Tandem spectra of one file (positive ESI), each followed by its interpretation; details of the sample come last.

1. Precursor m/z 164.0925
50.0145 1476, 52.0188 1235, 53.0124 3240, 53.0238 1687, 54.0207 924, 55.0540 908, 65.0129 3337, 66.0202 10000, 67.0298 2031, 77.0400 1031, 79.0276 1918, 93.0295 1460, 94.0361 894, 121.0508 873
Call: [M+H]+ of C7H9N5, probably 6-dimethylaminopurine, CN(C)c1ncnc2nc[nH]c12. tR 0.7 min.
Chance of each structure for C7H9N5 [M+H]+: 6-dimethylaminopurine, CN(C)c1ncnc2nc[nH]c12, p=0.84; something else, p=0.16
Fragment ions: 121.0508: C5H5N4+ (loss of C2H5N); 79.0276: C4H3N2+ (loss of C3H7N3); 67.0298: C3H3N2+ (loss of C4H7N3); 65.0129: C3HN2+ (loss of C4H9N3); 55.0540: C4H7+; 53.0124: C2HN2+; 52.0188: C3H2N+

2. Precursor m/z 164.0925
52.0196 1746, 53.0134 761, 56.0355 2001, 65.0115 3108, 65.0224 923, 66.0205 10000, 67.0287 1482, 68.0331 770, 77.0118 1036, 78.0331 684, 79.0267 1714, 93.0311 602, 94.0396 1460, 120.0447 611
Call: [M+H]+ of C7H9N5, probably 6-dimethylaminopurine, CN(C)c1ncnc2nc[nH]c12. tR 0.7 min.
Chance of each structure for C7H9N5 [M+H]+: 6-dimethylaminopurine, CN(C)c1ncnc2nc[nH]c12, p=0.85; something else, p=0.15
Fragment ions: 94.0396: C4H4N3+ (loss of C3H6N2); 78.0331: C5H4N+ (loss of C2H6N4); 77.0118: C4HN2+ (loss of C3H9N3); 67.0287: C3H3N2+ (loss of C4H7N3); 53.0134: C2HN2+; 52.0196: C3H2N+

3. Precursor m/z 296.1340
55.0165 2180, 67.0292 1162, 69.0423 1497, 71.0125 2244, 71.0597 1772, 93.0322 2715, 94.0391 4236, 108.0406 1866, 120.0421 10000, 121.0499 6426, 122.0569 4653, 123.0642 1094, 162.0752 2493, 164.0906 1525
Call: [M+H]+ of C12H17N5O4, probably N6,N6-Dimethyladenosine, CN(C)c1ncnc2c1ncn2C1OC(CO)C(O)C1O. tR 0.7 min.
Chance of each structure for C12H17N5O4 [M+H]+: N6,N6-Dimethyladenosine, CN(C)c1ncnc2c1ncn2C1OC(CO)C(O)C1O, p=0.74; something else, p=0.26
Fragment ions: 164.0906: C6H14NO4+; 162.0752: C6H12NO4+; 123.0642: C4H11O4+; 94.0391: C4H4N3+; 93.0322: C6H5O+; 71.0597: C3H7N2+; 71.0125: C3H3O2+; 67.0292: C3H3N2+

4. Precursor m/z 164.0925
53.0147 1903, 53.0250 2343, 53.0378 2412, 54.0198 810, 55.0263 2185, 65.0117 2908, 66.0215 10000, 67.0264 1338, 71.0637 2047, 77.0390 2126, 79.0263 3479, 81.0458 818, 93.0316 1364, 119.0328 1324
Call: [M+H]+ of C7H9N5, probably 6-dimethylaminopurine, CN(C)c1ncnc2nc[nH]c12. tR 0.7 min.
Chance of each structure for C7H9N5 [M+H]+: 6-dimethylaminopurine, CN(C)c1ncnc2nc[nH]c12, p=0.81; something else, p=0.19
Fragment ions: 81.0458: C4H5N2+ (loss of C3H5N3); 65.0117: C3HN2+ (loss of C4H9N3); 53.0378: C4H5+; 53.0147: C2HN2+

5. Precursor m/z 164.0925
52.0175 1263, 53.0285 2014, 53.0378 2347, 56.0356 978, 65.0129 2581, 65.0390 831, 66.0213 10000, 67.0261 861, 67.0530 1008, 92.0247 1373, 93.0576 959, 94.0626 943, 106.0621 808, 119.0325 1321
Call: Likely formula C7H9N5 ([M+H]+, ion C7H10N5+). tR 0.7 min.
Chance of each structure for C7H9N5 [M+H]+: 6-dimethylaminopurine, CN(C)c1ncnc2nc[nH]c12, p=0.19; something else, p=0.81
Fragment ions: 92.0247: C4H2N3+ (loss of C3H8N2); 65.0129: C3HN2+ (loss of C4H9N3); 53.0378: C4H5+; 52.0175: C3H2N+

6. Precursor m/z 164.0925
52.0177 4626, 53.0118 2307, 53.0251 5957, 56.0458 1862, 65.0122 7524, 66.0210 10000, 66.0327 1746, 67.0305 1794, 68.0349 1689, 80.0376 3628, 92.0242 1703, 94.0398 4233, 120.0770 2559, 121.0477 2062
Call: [M+H]+ of C7H9N5, probably 6-dimethylaminopurine, CN(C)c1ncnc2nc[nH]c12. This scan alone may not settle the call. tR 0.7 min.
Chance of each structure for C7H9N5 [M+H]+: 6-dimethylaminopurine, CN(C)c1ncnc2nc[nH]c12, p=0.82; something else, p=0.18
Fragment ions: 94.0398: C4H4N3+ (loss of C3H6N2); 92.0242: C4H2N3+ (loss of C3H8N2); 67.0305: C3H3N2+ (loss of C4H7N3); 66.0327: C4H4N+ (loss of C3H6N4); 65.0122: C3HN2+ (loss of C4H9N3); 53.0118: C2HN2+; 52.0177: C3H2N+

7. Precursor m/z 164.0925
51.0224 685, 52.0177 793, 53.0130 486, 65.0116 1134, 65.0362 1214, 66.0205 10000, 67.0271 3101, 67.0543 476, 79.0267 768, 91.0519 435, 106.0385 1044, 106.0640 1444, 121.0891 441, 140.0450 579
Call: Tentatively 6-dimethylaminopurine, CN(C)c1ncnc2nc[nH]c12 (C7H9N5, [M+H]+). tR 0.7 min.
Chance of each structure for C7H9N5 [M+H]+: 6-dimethylaminopurine, CN(C)c1ncnc2nc[nH]c12, p=0.68; something else, p=0.32
Fragment ions: 106.0385: C5H4N3+ (loss of C2H6N2); 65.0116: C3HN2+ (loss of C4H9N3); 53.0130: C2HN2+; 52.0177: C3H2N+; 51.0224: C4H3+

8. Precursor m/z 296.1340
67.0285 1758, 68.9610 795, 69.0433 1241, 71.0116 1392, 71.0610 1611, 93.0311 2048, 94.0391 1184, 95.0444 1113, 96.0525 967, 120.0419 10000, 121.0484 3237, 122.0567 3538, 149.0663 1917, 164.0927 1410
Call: [M+H]+ of C12H17N5O4, probably N6,N6-Dimethyladenosine, CN(C)c1ncnc2c1ncn2C1OC(CO)C(O)C1O. tR 0.7 min.
Chance of each structure for C12H17N5O4 [M+H]+: N6,N6-Dimethyladenosine, CN(C)c1ncnc2c1ncn2C1OC(CO)C(O)C1O, p=0.74; something else, p=0.26
Fragment ions: 164.0927: C7H10N5+ from *n1cnc2c(N(C)C)ncnc21; 121.0484: C4H9O4+; 94.0391: C4H4N3+; 71.0610: C3H7N2+; 71.0116: C3H3O2+; 69.0433: C3H5N2+; 67.0285: C3H3N2+

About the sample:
Source: Antarctic bacteria
Mass spectrometer: Agilent QTOF
Study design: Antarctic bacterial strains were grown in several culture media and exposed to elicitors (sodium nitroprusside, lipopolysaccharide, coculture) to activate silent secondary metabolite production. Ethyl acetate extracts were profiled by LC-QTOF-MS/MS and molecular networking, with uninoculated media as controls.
Medium: YES
Title: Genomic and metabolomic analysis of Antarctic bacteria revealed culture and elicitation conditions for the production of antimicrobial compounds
